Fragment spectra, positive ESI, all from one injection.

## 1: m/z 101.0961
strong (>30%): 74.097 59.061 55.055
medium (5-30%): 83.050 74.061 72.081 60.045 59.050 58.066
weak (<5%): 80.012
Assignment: Likely formula C6H12O ([M+H]+, ion C6H13O+). Some main peaks are unassigned, so the spectrum may be mixed. RT 9.7 min.

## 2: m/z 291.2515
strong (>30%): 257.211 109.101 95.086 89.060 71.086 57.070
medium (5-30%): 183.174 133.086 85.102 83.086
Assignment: Likely formula C16H34O4 ([M+H]+, ion C16H35O4+). Estimated probability 0.84. RT 9.6 min.
Candidates for C16H34O4 [M+H]+, with the chance of each: 0.24 2-[2-(2-decoxyethoxy)ethoxy]ethanol, CCCCCCCCCCOCCOCCOCCO; 0.08 Luperox 101, CC(C)(C)OOC(C)(C)CCC(C)(C)OOC(C)(C)C; 0.68 not listed
Fragment ions: 257.211 C15H29O3+ (CH6O lost); 109.101 C8H13+; 95.086 C7H11+; 85.102 C6H13+; 83.086 C6H11+; 71.086 C5H11+; 57.070 C4H9+

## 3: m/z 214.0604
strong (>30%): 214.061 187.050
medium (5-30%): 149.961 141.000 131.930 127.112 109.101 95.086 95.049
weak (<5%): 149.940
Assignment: Likely formula C11H7N3O2 ([M+H]+, ion C11H8N3O2+). Estimated probability 0.81. RT 9.4 min.
Fragment ions: 214.061 precursor; 187.050 C10H7N2O2+ (HCN lost)

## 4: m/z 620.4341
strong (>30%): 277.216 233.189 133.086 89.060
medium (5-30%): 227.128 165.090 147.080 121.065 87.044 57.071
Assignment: Tentatively CCCCCCCCc1ccc(OCCOCCOCCOCCOCCOCCOCCOCCOCCO)cc1 or a related isomer (C32H58O10, [M+NH4]+). Estimated probability 0.52. RT 9.4 min.
Candidates for C32H58O10 [M+NH4]+, with the chance of each: 0.30 Igepal CA, CC(C)(C)CC(C)(C)c1ccc(OCCOCCOCCOCCOCCOCCOCCOCCOCCO)cc1; 0.28 CCCCCCCCc1ccc(OCCOCCOCCOCCOCCOCCOCCOCCOCCO)cc1; 0.42 not listed
Fragment ions: 277.216 C18H29O2+; 233.189 C16H25O+; 227.128 C12H19O4+; 165.090 C10H13O2+; 147.080 C10H11O+; 133.086 C6H13O3+; 121.065 C8H9O+; 89.060 C4H9O2+; 87.044 C4H7O2+; 57.071 C4H9+

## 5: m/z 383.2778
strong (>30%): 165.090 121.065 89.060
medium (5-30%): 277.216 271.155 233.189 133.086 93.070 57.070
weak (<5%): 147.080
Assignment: [M+H]+ of C22H38O5, probably Triton X-45(n=4), CC(C)(C)CC(C)(C)c1ccc(OCCOCCOCCOCCO)cc1. Estimated probability 0.76. RT 9.6 min.
Candidates for C22H38O5 [M+H]+, with the chance of each: 0.76 Triton X-45(n=4), CC(C)(C)CC(C)(C)c1ccc(OCCOCCOCCOCCO)cc1; 0.24 not listed
Fragment ions: 277.216 C18H29O2+ (piece *CCOCCOc1ccc(C(C)(C)CC(C)(C)C)cc1); 271.155 C14H23O5+ (piece *c1ccc(OCCOCCOCCOCCO)cc1); 233.189 C16H25O+ (piece *CCOc1ccc(C(C)(C)CC(C)(C)C)cc1); 165.090 C10H13O2+; 121.065 C8H9O+; 93.070 C7H9+; 57.070 C4H9+ (piece *C(C)(C)C)

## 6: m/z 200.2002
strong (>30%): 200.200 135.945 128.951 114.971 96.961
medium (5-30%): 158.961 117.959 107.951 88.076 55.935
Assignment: Likely formula C12H25NO ([M+H]+, ion C12H26NO+). Some main peaks are unassigned, so the spectrum may be mixed. RT 9.5 min.

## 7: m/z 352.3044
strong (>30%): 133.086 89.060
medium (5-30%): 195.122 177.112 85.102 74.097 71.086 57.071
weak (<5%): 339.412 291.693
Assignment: Tentatively 2-[2-[2-(2-decoxyethoxy)ethoxy]ethoxy]ethanol, CCCCCCCCCCOCCOCCOCCOCCO or a related isomer (C18H38O5, [M+NH4]+). Estimated probability 0.56. RT 9.6 min.
Candidates for C18H38O5 [M+NH4]+, with the chance of each: 0.56 2-[2-[2-(2-decoxyethoxy)ethoxy]ethoxy]ethanol, CCCCCCCCCCOCCOCCOCCOCCO; 0.08 2-[2-[2-[2-(8-methylnonoxy)ethoxy]ethoxy]ethoxy]ethanol, CC(C)CCCCCCCOCCOCCOCCOCCO; 0.36 not listed
Fragment ions: 195.122 C8H19O5+; 85.102 C6H13+; 71.086 C5H11+; 57.071 C4H9+

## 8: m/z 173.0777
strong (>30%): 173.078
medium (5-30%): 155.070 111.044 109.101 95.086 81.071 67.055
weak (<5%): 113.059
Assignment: Tentative composition C6H14NaO4+. RT 9.4 min.

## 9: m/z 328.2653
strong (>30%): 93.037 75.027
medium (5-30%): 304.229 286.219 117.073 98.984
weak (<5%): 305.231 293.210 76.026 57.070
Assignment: Losses from the precursor: C3H6 to 286.219. Candidate ion formulas, none certain: C19H38NOS+ 0.46. RT 9.5 min.

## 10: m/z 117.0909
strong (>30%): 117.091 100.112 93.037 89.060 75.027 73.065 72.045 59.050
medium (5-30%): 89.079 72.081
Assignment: The ion is C6H13O2+. May be an in-source fragment. RT 9.4 min.

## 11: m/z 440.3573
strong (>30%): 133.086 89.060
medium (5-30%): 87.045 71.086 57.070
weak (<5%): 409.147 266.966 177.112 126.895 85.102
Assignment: Tentatively CCCCCCCCCCOCCOCCOCCOCCOCCOCCO or a related isomer (C22H46O7, [M+NH4]+). Likely class: Organooxygen compounds. Estimated probability 0.60. RT 9.5 min.
Candidates for C22H46O7 [M+NH4]+, with the chance of each: 0.60 CCCCCCCCCCOCCOCCOCCOCCOCCOCCO; 0.06 CC(C)CCCCCCCOCCOCCOCCOCCOCCOCCO; 0.34 not listed
Fragment ions: 177.112 C8H17O4+; 133.086 C6H13O3+; 89.060 C4H9O2+; 87.045 C4H7O2+; 85.102 C6H13+; 71.086 C5H11+; 57.070 C4H9+

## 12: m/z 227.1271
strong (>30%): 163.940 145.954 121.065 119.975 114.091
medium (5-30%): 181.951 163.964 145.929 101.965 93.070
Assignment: The ion is C12H19O4+. A better scan would help confirm this. Some main peaks are unassigned, so the spectrum may be mixed. RT 9.6 min.

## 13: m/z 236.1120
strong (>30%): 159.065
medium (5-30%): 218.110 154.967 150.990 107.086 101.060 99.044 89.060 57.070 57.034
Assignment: Tentatively triacetin, CC(=O)OCC(COC(C)=O)OC(C)=O (C9H14O6, [M+NH4]+). Likely class: Carboxylic acids and derivatives. Estimated probability 0.70. RT 9.4 min.
Candidates for C9H14O6 [M+NH4]+, with the chance of each: 0.70 triacetin, CC(=O)OCC(COC(C)=O)OC(C)=O; 0.06 1,1-diacetyloxypropan-2-yl acetate, CC(=O)OC(C)C(OC(C)=O)OC(C)=O; 0.24 not listed
Fragment ions: 159.065 C7H11O4+ (C2H7NO2 lost); 107.086 C8H11+; 101.060 C5H9O2+; 99.044 C5H7O2+; 89.060 C4H9O2+; 57.070 C4H9+; 57.034 C3H5O+

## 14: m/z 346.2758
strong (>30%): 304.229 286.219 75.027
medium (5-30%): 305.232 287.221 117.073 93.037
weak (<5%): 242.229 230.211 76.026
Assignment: Losses from the precursor: C3H6 to 304.229. Candidate ion formulas, none certain: C19H40NO2S+ 0.18. RT 9.5 min.

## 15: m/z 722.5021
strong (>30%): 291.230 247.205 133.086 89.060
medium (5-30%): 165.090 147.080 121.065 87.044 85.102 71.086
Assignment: Tentatively CCCCCCCCCc1ccc(OCCOCCOCCOCCOCCOCCOCCOCCOCCOCCOCCO)cc1 or a related isomer (C37H68O12, [M+NH4]+). Estimated probability 0.53. RT 9.6 min.
Candidates for C37H68O12 [M+NH4]+, with the chance of each: 0.37 CCCCCCCCCc1ccc(OCCOCCOCCOCCOCCOCCOCCOCCOCCOCCOCCO)cc1; 0.11 CCCCCCC(C)(C)c1ccc(OCCOCCOCCOCCOCCOCCOCCOCCOCCOCCOCCO)cc1; 0.06 CCC(C)CCC(CC)c1ccc(OCCOCCOCCOCCOCCOCCOCCOCCOCCOCCOCCO)cc1; 0.46 not listed
Fragment ions: 291.230 C19H31O2+; 247.205 C17H27O+; 165.090 C10H13O2+; 147.080 C10H11O+; 133.086 C6H13O3+; 121.065 C8H9O+; 89.060 C4H9O2+; 87.044 C4H7O2+; 85.102 C6H13+; 71.086 C5H11+

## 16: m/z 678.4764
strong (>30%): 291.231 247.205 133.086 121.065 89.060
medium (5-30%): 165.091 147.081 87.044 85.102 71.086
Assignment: Tentatively CC(C)CCCCCCc1ccc(OCCOCCOCCOCCOCCOCCOCCOCCOCCOCCO)cc1 or a related isomer (C35H64O11, [M+NH4]+). Estimated probability 0.52. RT 9.7 min.
Candidates for C35H64O11 [M+NH4]+, with the chance of each: 0.29 CCCCCCCCCc1ccc(OCCOCCOCCOCCOCCOCCOCCOCCOCCOCCO)cc1; 0.14 CCCCCCC(C)(C)c1ccc(OCCOCCOCCOCCOCCOCCOCCOCCOCCOCCO)cc1; 0.06 CC(C)C(C)CC(C)(C)c1ccc(OCCOCCOCCOCCOCCOCCOCCOCCOCCOCCO)cc1; 0.03 CC(C)CCCCCCc1ccc(OCCOCCOCCOCCOCCOCCOCCOCCOCCOCCO)cc1; 0.48 not listed
Fragment ions: 291.231 C19H31O2+; 247.205 C17H27O+; 165.091 C10H13O2+; 147.081 C10H11O+; 133.086 C6H13O3+; 121.065 C8H9O+; 89.060 C4H9O2+; 87.044 C4H7O2+; 85.102 C6H13+; 71.086 C5H11+

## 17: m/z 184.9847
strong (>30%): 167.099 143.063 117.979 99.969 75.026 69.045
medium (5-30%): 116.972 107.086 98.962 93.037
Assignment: Not annotated. RT 9.6 min.

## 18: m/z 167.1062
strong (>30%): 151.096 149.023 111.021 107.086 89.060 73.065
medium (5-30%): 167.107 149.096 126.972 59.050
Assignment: The ion is C10H15O2+. RT 9.5 min.

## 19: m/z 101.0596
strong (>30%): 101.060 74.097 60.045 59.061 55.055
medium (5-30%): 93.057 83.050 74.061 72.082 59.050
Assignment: The ion is C5H9O2+. May be an in-source fragment. Some main peaks are unassigned, so the spectrum may be mixed. RT 9.6 min.

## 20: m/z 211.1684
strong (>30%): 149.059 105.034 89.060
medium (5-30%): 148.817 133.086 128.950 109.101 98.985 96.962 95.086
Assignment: Likely formula C13H22O2 ([M+H]+, ion C13H23O2+). Some main peaks are unassigned, so the spectrum may be mixed. RT 9.5 min.

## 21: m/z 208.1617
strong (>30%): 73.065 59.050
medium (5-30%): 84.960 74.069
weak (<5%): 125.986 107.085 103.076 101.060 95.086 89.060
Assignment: Likely formula C10H22O4 ([M+H]+, ion C10H23O4+). Likely class: Organooxygen compounds. The selected precursor is its M+1 isotope peak. Estimated probability 0.93. RT 9.5 min.

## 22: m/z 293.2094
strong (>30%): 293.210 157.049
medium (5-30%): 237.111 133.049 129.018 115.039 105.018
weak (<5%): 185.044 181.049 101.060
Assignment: Tentative composition C18H29O3+. A better scan would help confirm this. Some main peaks are unassigned, so the spectrum may be mixed. RT 9.5 min.

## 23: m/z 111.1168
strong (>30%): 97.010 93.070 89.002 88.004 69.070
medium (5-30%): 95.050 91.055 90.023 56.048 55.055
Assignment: The ion is C8H15+. May be an in-source fragment. RT 9.5 min.

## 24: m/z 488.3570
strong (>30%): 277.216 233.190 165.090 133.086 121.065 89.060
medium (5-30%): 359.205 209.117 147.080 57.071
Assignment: [M+NH4]+ of C26H46O7, probably CC(C)(C)CC(C)(C)c1ccc(OCCOCCOCCOCCOCCOCCO)cc1. Estimated probability 0.77. RT 9.5 min.
Candidates for C26H46O7 [M+NH4]+, with the chance of each: 0.77 CC(C)(C)CC(C)(C)c1ccc(OCCOCCOCCOCCOCCOCCO)cc1; 0.23 not listed
Fragment ions: 359.205 C18H31O7+ (piece *c1ccc(OCCOCCOCCOCCOCCOCCO)cc1); 233.190 C16H25O+ (piece *CCOc1ccc(C(C)(C)CC(C)(C)C)cc1); 209.117 C12H17O3+; 165.090 C10H13O2+; 147.080 C10H11O+; 121.065 C8H9O+; 57.071 C4H9+ (piece *C(C)(C)C)

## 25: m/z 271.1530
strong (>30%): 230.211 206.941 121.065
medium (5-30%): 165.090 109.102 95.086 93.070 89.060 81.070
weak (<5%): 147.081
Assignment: Tentatively 2-[2-[2-(2-phenoxyethoxy)ethoxy]ethoxy]ethanol, OCCOCCOCCOCCOc1ccccc1 or a related isomer (C14H22O5, [M+H]+). Estimated probability 0.52. RT 9.6 min.
Candidates for C14H22O5 [M+H]+, with the chance of each: 0.36 2-[2-[2-(2-phenoxyethoxy)ethoxy]ethoxy]ethanol, OCCOCCOCCOCCOc1ccccc1; 0.09 2,5,8,11,14-pentaoxabicyclo[13.4.0]nonadeca-16,18-diene, C1=CC2OCCOCCOCCOCCOC2C=C1; 0.55 not listed
Fragment ions: 165.090 C10H13O2+; 147.081 C10H11O+; 121.065 C8H9O+; 109.102 C8H13+; 95.086 C7H11+; 93.070 C7H9+; 89.060 C4H9O2+; 81.070 C6H9+

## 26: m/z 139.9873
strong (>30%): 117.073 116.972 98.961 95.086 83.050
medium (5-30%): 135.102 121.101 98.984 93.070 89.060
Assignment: No confident match or formula. RT 9.4 min.

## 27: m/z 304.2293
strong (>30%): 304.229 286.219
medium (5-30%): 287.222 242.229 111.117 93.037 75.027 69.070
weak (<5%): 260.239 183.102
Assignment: Losses from the precursor: H2O to 286.219. Candidate ion formulas, none certain: C16H34NO2S+ 0.51. The first would be C16H33NO2S as [M+H]+. If C16H34NO2S+: assigned ions: 286.219 C16H32NOS+, 260.239 C15H34NS+, 111.117 C8H15+, 93.037 C3H9OS+, 75.027 C3H7S+, 69.070 C5H9+. RT 9.4 min.

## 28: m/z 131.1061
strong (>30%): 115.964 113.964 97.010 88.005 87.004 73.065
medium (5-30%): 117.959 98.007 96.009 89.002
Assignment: Likely formula C7H14O2 ([M+H]+, ion C7H15O2+). Some main peaks are unassigned, so the spectrum may be mixed. RT 9.4 min.

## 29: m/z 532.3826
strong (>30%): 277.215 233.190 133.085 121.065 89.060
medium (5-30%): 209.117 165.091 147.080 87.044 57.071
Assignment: [M+NH4]+ of C28H50O8, probably CC(C)(C)CC(C)(C)c1ccc(OCCOCCOCCOCCOCCOCCOCCO)cc1. Estimated probability 0.78. RT 9.5 min.
Candidates for C28H50O8 [M+NH4]+, with the chance of each: 0.78 CC(C)(C)CC(C)(C)c1ccc(OCCOCCOCCOCCOCCOCCOCCO)cc1; 0.22 not listed
Fragment ions: 277.215 C18H29O2+ (piece *CCOCCOc1ccc(C(C)(C)CC(C)(C)C)cc1); 233.190 C16H25O+ (piece *CCOc1ccc(C(C)(C)CC(C)(C)C)cc1); 209.117 C12H17O3+; 165.091 C10H13O2+; 147.080 C10H11O+; 121.065 C8H9O+; 87.044 C4H7O2+; 57.071 C4H9+ (piece *C(C)(C)C)

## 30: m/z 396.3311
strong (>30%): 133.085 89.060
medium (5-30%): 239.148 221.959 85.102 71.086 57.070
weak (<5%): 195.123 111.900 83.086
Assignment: Tentatively 2-[2-[2-[2-(2-decoxyethoxy)ethoxy]ethoxy]ethoxy]ethanol, CCCCCCCCCCOCCOCCOCCOCCOCCO or a related isomer (C20H42O6, [M+NH4]+). Likely class: Organooxygen compounds. Estimated probability 0.50. RT 9.5 min.
Candidates for C20H42O6 [M+NH4]+, with the chance of each: 0.50 2-[2-[2-[2-(2-decoxyethoxy)ethoxy]ethoxy]ethoxy]ethanol, CCCCCCCCCCOCCOCCOCCOCCOCCO; 0.06 CCCCC(C)CCCCOCCOCCOCCOCCOCCO; 0.05 CCCCCCC(C)CCOCCOCCOCCOCCOCCO; 0.04 CC(C)CCCCCCCOCCOCCOCCOCCOCCO; 0.04 CCCCCC(C)CCCOCCOCCOCCOCCOCCO; 0.31 not listed
Fragment ions: 239.148 C10H23O6+; 195.123 C8H19O5+; 133.085 C6H13O3+; 89.060 C4H9O2+; 85.102 C6H13+; 83.086 C6H11+; 71.086 C5H11+; 57.070 C4H9+

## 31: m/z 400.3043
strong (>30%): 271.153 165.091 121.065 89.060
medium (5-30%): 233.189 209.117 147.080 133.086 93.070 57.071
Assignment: [M+NH4]+ of C22H38O5, probably Triton X-45(n=4), CC(C)(C)CC(C)(C)c1ccc(OCCOCCOCCOCCO)cc1. Estimated probability 0.79. RT 9.6 min.
Candidates for C22H38O5 [M+NH4]+, with the chance of each: 0.79 Triton X-45(n=4), CC(C)(C)CC(C)(C)c1ccc(OCCOCCOCCOCCO)cc1; 0.21 not listed
Fragment ions: 271.153 C14H23O5+ (piece *c1ccc(OCCOCCOCCOCCO)cc1); 209.117 C12H17O3+; 165.091 C10H13O2+; 147.080 C10H11O+; 121.065 C8H9O+; 93.070 C7H9+; 57.071 C4H9+ (piece *C(C)(C)C)

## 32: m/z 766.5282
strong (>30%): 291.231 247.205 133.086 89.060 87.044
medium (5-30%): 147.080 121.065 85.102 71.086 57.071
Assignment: Tentatively CCCCCCCCCc1ccc(OCCOCCOCCOCCOCCOCCOCCOCCOCCOCCOCCOCCO)cc1 or a related isomer (C39H72O13, [M+NH4]+). Estimated probability 0.52. RT 9.6 min.
Candidates for C39H72O13 [M+NH4]+, with the chance of each: 0.33 CCCCCCCCCc1ccc(OCCOCCOCCOCCOCCOCCOCCOCCOCCOCCOCCOCCO)cc1; 0.04 CCCCCCC(C)(C)c1ccc(OCCOCCOCCOCCOCCOCCOCCOCCOCCOCCOCCOCCO)cc1; 0.63 not listed
Fragment ions: 291.231 C19H31O2+; 247.205 C17H27O+; 147.080 C10H11O+; 133.086 C6H13O3+; 121.065 C8H9O+; 89.060 C4H9O2+; 87.044 C4H7O2+; 85.102 C6H13+; 71.086 C5H11+; 57.071 C4H9+

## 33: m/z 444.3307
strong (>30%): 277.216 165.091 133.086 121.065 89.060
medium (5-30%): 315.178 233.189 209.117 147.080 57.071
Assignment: [M+NH4]+ of C24H42O6, probably CC(C)(C)CC(C)(C)c1ccc(OCCOCCOCCOCCOCCO)cc1. Estimated probability 0.75. RT 9.5 min.
Candidates for C24H42O6 [M+NH4]+, with the chance of each: 0.75 CC(C)(C)CC(C)(C)c1ccc(OCCOCCOCCOCCOCCO)cc1; 0.25 not listed
Fragment ions: 233.189 C16H25O+ (piece *CCOc1ccc(C(C)(C)CC(C)(C)C)cc1); 209.117 C12H17O3+; 165.091 C10H13O2+; 147.080 C10H11O+; 121.065 C8H9O+; 57.071 C4H9+ (piece *C(C)(C)C)

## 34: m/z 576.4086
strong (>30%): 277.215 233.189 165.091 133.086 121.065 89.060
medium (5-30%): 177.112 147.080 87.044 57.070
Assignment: Tentatively Anapoe-X-114, CC(C)(C)CC(C)(C)c1ccc(OCCOCCOCCOCCOCCOCCOCCOCCO)cc1 (C30H54O9, [M+NH4]+). Estimated probability 0.52. RT 9.4 min.
Candidates for C30H54O9 [M+NH4]+, with the chance of each: 0.52 Anapoe-X-114, CC(C)(C)CC(C)(C)c1ccc(OCCOCCOCCOCCOCCOCCOCCOCCO)cc1; 0.11 CCCCCCCCc1ccc(OCCOCCOCCOCCOCCOCCOCCOCCO)cc1; 0.37 not listed
Fragment ions: 277.215 C18H29O2+; 233.189 C16H25O+; 177.112 C8H17O4+; 165.091 C10H13O2+; 147.080 C10H11O+; 133.086 C6H13O3+; 121.065 C8H9O+; 89.060 C4H9O2+; 87.044 C4H7O2+; 57.070 C4H9+

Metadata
The study covers: Bacteria, Fungi
MS platform: Q Exactive Plus
Sample: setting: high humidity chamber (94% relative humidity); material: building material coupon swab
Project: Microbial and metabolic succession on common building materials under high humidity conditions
Tags: metabolomics, built environment
